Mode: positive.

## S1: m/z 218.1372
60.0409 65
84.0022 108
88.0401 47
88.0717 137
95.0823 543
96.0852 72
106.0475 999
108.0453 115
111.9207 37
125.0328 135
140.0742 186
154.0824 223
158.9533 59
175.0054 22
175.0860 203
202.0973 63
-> The ion is C10H20NO4+. Much of the strong signal is not assigned to this ion.

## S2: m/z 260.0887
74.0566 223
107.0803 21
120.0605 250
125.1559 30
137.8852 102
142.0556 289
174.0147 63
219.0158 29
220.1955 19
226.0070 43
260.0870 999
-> The ion is C12H15NNaO4+. Another ion of the same compound would help confirm this.

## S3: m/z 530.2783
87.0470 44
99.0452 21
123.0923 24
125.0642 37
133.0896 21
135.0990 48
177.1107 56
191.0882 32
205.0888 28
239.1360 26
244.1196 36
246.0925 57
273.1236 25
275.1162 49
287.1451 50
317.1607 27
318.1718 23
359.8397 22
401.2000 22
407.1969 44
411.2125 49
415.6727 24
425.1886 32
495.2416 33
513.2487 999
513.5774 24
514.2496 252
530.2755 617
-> Ranked ion formulas (unconfirmed): C26H41N3NaO7+ (86% of fragment height). Precursor loses NH3 to 513.2487.

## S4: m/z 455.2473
57.0366 23
87.0430 105 C4H7O2+
89.0597 202 C4H9O2+
99.0416 55
111.0385 23
127.0383 24 C6H7O3+
129.0502 22
133.0859 254
137.0592 33 C8H9O2+
151.0901 43
155.0668 51
173.0790 60 C8H13O4+
175.0958 24
177.1122 43
178.1175 40
195.1181 29
219.1220 22
243.1236 54
244.1103 21
261.1300 52 C12H21O6+
262.1318 41
305.1544 102 C14H25O7+
349.1807 22 C16H29O8+
367.1901 31 C16H31O9+ (C4H8O2 lost)
368.1985 25
411.2209 38 C18H35O10+ (C2H4O lost)
412.2257 26
455.2468 999 C20H39O11+ precursor
-> Ion C20H39O11+, likely [M+H]+ of C20H38O11; structure open. Estimated probability 0.84.
Candidates for C20H38O11 [M+H]+, with the chance of each: OCCOCCOCCOCCOC=COC=COCCOCCOCCOCCO (in silico), p=0.12; O=C(CCCCC(=O)OCCOCCOCCOCCO)OCCOCCOCCO (in silico), p=0.03; OCCOCCOCCOCCOC1COC2C(OCCOCCOCCO)COC12 (in silico), p=0.03; something else, p=0.82

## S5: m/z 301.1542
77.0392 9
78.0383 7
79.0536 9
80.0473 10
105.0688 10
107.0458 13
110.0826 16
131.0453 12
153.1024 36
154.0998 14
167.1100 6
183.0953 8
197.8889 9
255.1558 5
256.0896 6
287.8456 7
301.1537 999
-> By mass alone: 105.0688 C8H9+, 79.0536 C6H7+.

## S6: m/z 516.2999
87.0414 22
89.0594 55 C4H9O2+
99.0429 27
133.0832 72
155.0678 29
177.1105 35
261.1314 36
305.1577 50
499.2722 999 C22H43O12+ (NH3 lost)
500.2761 310
501.2765 76
516.2988 609 C22H46NO12+ precursor
-> Ion C22H46NO12+, likely [M+NH4]+ of C22H42O12; structure open. Estimated probability 0.82.
Candidates for C22H42O12 [M+NH4]+, with the chance of each: OCCOCCOCCOCCOC1COC2C(OCCOCCOCCOCCO)COC12, p=0.46; O=C(CCCCC(=O)OCCOCCOCCOCCO)OCCOCCOCCOCCO, p=0.07; something else, p=0.47

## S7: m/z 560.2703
70.0635 30 C4H8N+
74.0547 8
86.0964 7 C5H12N+
120.0772 26
141.0974 12
169.0871 12
245.1115 170 C10H17N2O5+
246.1156 33
247.1161 6
298.1643 7
316.1615 25 C17H22N3O3+
317.1673 17 C14H25N2O6+
392.1765 61 C19H26N3O6+
393.1848 24
407.7473 5
431.2164 6
451.6902 10
489.2346 8
492.6769 7
513.2222 5
538.7703 5
542.2453 7
551.1722 6
551.2454 10
553.9214 6
554.2664 6
555.5838 6
560.2693 999 C27H38N5O8+ precursor
-> Ion formula probably C27H38N5O8+. Estimated probability 0.58.
Candidates for C27H37N5O8 [M+H]+, with the chance of each: CC(N)C(=O)N1CCCC1C(=O)NC(Cc1ccccc1)C(=O)N1CCCC1C(=O)NC(CCC(=O)O)C(=O)O, p=0.20; something else, p=0.80

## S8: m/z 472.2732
89.0583 76 C4H9O2+
99.0419 22
133.0848 75 C6H13O3+
155.0683 35
177.1091 24
261.1298 87
455.2462 999 C20H39O11+ (NH3 lost)
456.2500 258
457.2491 75
472.2729 367 C20H42NO11+ precursor
-> Ion C20H42NO11+, likely [M+NH4]+ of C20H38O11; structure open. Estimated probability 0.75.

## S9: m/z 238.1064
103.0506 27
120.0793 999 C8H10N+
121.0829 115
166.0830 146
192.1001 536 C11H14NO2+ (CH2O2 lost)
193.1024 102
238.1102 26
-> [M+H]+ of C12H15NO4; best candidate, uncertain: N-lactoyl-phenylalanine, CC(O)C(=O)NC(Cc1ccccc1)C(=O)O. Class: Carboxylic acids and derivatives. Estimated probability 0.61.
Candidates for C12H15NO4 [M+H]+, with the chance of each: N-lactoyl-phenylalanine, CC(O)C(=O)NC(Cc1ccccc1)C(=O)O, p=0.61; 3-hydroxypropionyl phenylalanine, O=C(CCO)NC(Cc1ccccc1)C(=O)O, p=0.07; something else, p=0.32

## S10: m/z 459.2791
87.0423 46 C4H7O2+
89.0584 749 C4H9O2+
90.0620 44
131.0713 25
133.0844 981 C6H13O3+
134.0876 68
135.0965 28
175.0963 37
177.1104 437 C8H17O4+
178.1154 54
221.1377 132
222.1421 20
265.1640 61
309.1852 59
327.2004 29
353.2203 29
371.2263 43
415.2501 51 C18H39O10+ (C2H4O lost)
416.2495 20
459.2784 999 C20H43O11+ precursor
-> Ion formula probably C20H43O11+. The call may need more than this one scan. Estimated probability 0.58.

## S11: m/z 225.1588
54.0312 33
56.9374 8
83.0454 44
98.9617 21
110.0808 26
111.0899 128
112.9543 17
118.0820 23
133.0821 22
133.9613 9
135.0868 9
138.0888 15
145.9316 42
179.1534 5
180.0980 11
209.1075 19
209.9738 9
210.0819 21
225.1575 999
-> Ion C12H21N2O2+, likely [M+H]+ of C12H20N2O2; structure open.

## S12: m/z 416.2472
73.0293 286
74.0294 110
89.0582 529 C4H9O2+
133.0842 533 C6H13O3+
134.0863 49
157.0810 30
161.0816 84
177.1111 380 C8H17O4+
178.1148 90
205.1011 85
221.1388 43
239.1447 41
276.1740 37
283.1722 92 C12H27O7+
285.1767 31
327.1971 86 C14H31O8+ (C3H7NO2 lost)
328.1926 30
337.1790 36
371.2241 999 C16H35O9+ (CH3NO lost)
372.2247 199
373.2430 50
373.6838 49
381.2017 62
399.2210 829
400.2215 211
401.2235 57
409.1480 41
416.2524 449
-> Ion C17H38NO10+, likely [M+NH4]+ of C17H34O10; structure open. Estimated probability 0.77.
Candidates for C17H34O10 [M+NH4]+, with the chance of each: O=COCCOCCOCCOCCOCCOCCOCCOCCO (in silico), p=0.19; something else, p=0.81

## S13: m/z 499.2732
69.0328 53 C4H5O+
84.0792 18
87.0427 42 C4H7O2+
89.0572 166
99.0437 56 C5H7O2+
111.0421 69 C6H7O2+
133.0846 201 C6H13O3+
134.0875 16
155.0663 61
173.0781 25 C8H13O4+
175.0922 18
177.1082 22
195.1207 47 C8H19O5+
199.0989 28
217.1089 33
218.1044 18
243.1207 34 C12H19O5+
251.1350 16
261.1364 81
287.1445 18
305.1606 97
314.1661 49
331.1820 19
393.1996 24
394.2133 16
411.2194 69 C18H35O10+ (C4H8O2 lost)
455.2354 33
499.2719 999 C22H43O12+ precursor
-> Ion formula probably C22H43O12+. Another ion of the same compound would help confirm this. Estimated probability 0.80.

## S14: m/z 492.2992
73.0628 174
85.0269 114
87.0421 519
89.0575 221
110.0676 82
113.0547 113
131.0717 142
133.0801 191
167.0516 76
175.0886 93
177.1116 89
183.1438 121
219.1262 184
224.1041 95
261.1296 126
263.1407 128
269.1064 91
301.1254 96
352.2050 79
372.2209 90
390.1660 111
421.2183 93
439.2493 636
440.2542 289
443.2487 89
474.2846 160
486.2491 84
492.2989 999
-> Precursor loses H2O to 474.2846. By mass alone: 87.0421 C4H7O2+, 85.0269 C4H5O2+.

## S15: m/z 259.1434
84.0079 14 C3H2NO2+
86.0104 11
103.0507 16
107.0503 19
111.0900 56 C6H11N2+
112.0900 6
131.0771 8
169.0847 12
190.1241 8
218.1203 6
219.0195 5
259.1418 999 C15H19N2O2+ precursor
-> Ion C15H19N2O2+, likely [M+H]+ of C15H18N2O2; structure open. Estimated probability 0.73.

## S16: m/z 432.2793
89.0583 236 C4H9O2+ (piece *CCOCCO)
133.0844 329 C6H13O3+ (piece *CCOCCOCCO)
134.0873 23
177.1101 159 C8H17O4+ (piece *CCOCCOCCOCCO)
221.1365 53 C10H21O5+ (piece *CCOCCOCCOCCOCCO)
265.1622 24
309.1883 20
327.1996 26
371.2241 36
415.2520 999 C18H39O10+ (NH3 lost)
416.2542 273
417.2578 63
432.2776 328 C18H42NO10+ precursor
-> Likely Nonaethylene glycol, OCCOCCOCCOCCOCCOCCOCCOCCOCCO (C18H38O10, [M+NH4]+). Class: Organooxygen compounds. Estimated probability 0.87.
Candidates for C18H38O10 [M+NH4]+, with the chance of each: Nonaethylene glycol, OCCOCCOCCOCCOCCOCCOCCOCCOCCO, p=0.87; something else, p=0.13

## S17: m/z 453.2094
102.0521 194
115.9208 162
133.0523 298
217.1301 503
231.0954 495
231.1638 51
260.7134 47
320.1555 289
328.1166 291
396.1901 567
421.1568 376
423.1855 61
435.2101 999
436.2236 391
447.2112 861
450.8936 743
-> Ion formula probably C18H38KO10+. Another ion of the same compound would help confirm this.

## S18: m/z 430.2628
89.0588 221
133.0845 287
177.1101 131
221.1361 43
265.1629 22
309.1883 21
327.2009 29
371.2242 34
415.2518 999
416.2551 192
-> Ion formula probably C18H40NO10+. The call may need more than this one scan.

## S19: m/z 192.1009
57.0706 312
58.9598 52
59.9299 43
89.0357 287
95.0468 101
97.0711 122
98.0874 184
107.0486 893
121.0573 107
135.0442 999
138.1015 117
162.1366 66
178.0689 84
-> The ion is C11H14NO2+. May be an in-source fragment.
